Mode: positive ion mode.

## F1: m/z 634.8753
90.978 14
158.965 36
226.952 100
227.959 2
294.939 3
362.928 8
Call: Likely inorganic or metal-containing ion. (p = 0.80). tR 672 s.

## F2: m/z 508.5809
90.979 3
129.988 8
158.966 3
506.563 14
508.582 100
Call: Likely inorganic or metal-containing ion. (p = 0.80). tR 673 s.

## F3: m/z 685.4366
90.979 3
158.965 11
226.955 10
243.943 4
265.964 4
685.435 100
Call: Tentative composition C42H63NaO4P+. Another ion of the same compound would help confirm this. tR 682 s.

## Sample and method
MS platform: impact
Run details: run type: blank; method: C18 RP-UHPLC, positive mode, Bruker Maxis Impact
Title: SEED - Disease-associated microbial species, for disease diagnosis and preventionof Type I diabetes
